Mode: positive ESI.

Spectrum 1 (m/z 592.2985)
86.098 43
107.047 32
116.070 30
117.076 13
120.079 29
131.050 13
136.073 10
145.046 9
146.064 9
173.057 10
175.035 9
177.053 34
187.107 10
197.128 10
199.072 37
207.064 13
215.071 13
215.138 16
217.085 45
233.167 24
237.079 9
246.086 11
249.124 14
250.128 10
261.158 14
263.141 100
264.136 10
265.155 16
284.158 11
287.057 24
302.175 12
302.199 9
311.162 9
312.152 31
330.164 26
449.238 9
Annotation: C28H42N5O9+; most likely C28H41N5O9 as [M+H]+. No structure assigned. This scan alone may not settle the call. Retention time: 3.8 min.
Assigned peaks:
- 107.047: C5H5N3+•
- 116.070: C5H10NO2+
- 131.050: C9H7O+
- 175.035: C5H7N2O5+
- 177.053: C8H7N3O2+•
- 187.107: C8H15N2O3+
- 197.128: C10H17N2O2+
- 199.072: C11H9N3O+•
- 207.064: C11H11O4+
- 215.071: C13H11O3+
- 215.138: C10H19N2O3+
- 217.085: C13H13O3+
- 246.086: C12H12N3O3+
- 249.124: C13H17N2O3+
- 250.128: C10H20NO6+
- 265.155: C14H21N2O3+
- 302.175: C18H24NO3+
- 330.164: C14H24N3O6+
- 449.238: C22H33N4O6+

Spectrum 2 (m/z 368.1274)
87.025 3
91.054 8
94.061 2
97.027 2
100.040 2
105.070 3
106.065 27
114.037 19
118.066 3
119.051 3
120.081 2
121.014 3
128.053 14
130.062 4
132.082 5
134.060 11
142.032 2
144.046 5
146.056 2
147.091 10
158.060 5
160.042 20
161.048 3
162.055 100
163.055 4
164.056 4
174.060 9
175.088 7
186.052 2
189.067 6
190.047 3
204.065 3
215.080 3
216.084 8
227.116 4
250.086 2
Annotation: Fragments with one fitting formula: 147.091 C9H11N2+, 106.065 C7H8N+, 91.054 C7H7+. Retention time: 2.7 min.

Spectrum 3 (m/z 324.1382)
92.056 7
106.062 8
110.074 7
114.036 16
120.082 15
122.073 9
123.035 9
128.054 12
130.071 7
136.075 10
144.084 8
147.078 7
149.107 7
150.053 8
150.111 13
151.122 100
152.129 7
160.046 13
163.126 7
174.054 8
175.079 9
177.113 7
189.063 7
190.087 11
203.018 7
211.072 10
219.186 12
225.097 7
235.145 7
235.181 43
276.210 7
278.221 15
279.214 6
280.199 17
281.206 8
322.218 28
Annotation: Fragments with one fitting formula: 151.122 C9H15N2+, 150.111 C6H16NO3+, 149.107 C9H13N2+, 120.082 C8H10N+. Retention time: 2.9 min.

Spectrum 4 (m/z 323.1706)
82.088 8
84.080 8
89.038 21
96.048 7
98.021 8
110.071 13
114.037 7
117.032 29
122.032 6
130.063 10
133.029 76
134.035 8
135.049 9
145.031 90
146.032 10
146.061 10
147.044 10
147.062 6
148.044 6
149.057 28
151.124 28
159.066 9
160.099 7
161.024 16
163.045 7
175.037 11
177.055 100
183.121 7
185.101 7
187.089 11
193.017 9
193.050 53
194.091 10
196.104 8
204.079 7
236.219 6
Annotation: Fragments with one fitting formula: 151.124 C9H15N2+, 89.038 C7H5+, 84.080 C5H10N+. Retention time: 3.0 min.

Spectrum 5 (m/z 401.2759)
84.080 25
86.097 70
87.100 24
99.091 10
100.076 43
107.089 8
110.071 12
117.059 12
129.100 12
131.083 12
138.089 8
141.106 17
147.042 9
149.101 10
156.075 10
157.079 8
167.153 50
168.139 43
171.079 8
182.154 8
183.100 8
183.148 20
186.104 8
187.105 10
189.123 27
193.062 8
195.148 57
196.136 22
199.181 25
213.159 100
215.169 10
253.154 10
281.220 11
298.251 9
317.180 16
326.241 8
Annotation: Fragments with one fitting formula: 168.139 C10H18NO+, 110.071 C5H8N3+, 100.076 C5H10NO+, 99.091 C5H11N2+, 86.097 C5H12N+. Possible markers: 86.097 (leucine or isoleucine immonium). Retention time: 3.2 min.

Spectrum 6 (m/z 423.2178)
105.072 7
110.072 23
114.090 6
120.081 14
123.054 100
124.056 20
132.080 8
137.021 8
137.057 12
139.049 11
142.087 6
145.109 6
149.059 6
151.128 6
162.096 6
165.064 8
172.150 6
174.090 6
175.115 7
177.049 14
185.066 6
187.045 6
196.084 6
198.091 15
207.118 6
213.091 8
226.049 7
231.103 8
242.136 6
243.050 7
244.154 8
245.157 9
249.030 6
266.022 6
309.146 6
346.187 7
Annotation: Fragments with one fitting formula: 120.081 C8H10N+. Retention time: 3.2 min.

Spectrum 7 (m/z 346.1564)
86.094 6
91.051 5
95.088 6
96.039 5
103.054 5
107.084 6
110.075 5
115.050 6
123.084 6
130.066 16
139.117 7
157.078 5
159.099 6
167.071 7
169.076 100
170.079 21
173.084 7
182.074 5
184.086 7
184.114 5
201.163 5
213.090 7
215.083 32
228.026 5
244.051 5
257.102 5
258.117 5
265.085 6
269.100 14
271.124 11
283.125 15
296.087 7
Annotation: C21H20N3O2+; most likely C21H19N3O2 as [M+H]+. No structure assigned. This scan alone may not settle the call. Retention time: 4.4 min.
Assigned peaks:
- 103.054: C8H7+
- 107.084: C8H11+
- 115.050: C4H7N2O2+
- 169.076: C11H9N2+
- 184.086: C11H10N3+
- 213.090: C14H13O2+
- 271.124: C19H15N2+ loss of C2H5NO2
Chance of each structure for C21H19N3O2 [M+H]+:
- 40% O=C(O)C1Cc2c([nH]c3ccccc23)C(Cc2c[nH]c3ccccc23)N1
- 6% O=C(O)C1Cc2c([nH]c3ccccc23)C(Cc2cc3ccccc3[nH]2)N1
- 54% none of these

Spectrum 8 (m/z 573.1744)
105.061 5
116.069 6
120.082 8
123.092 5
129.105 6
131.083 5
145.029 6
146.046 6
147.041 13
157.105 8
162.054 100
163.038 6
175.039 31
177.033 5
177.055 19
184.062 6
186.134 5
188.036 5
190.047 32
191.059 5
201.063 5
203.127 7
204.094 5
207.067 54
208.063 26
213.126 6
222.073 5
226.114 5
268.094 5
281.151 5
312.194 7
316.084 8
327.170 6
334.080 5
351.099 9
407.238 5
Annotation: Fragments with one fitting formula: 120.082 C8H10N+, 116.069 C5H10NO2+. Retention time: 4.0 min.

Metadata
Sample origin: Mus musculus
Acquired on: maXis
Preparation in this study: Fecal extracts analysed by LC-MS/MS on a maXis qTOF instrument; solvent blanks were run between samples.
Time: 24 hours
Treatment: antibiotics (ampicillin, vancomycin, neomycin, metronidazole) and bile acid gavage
Method: maXis qTOF, LC-MS/MS
Material: feces
Study: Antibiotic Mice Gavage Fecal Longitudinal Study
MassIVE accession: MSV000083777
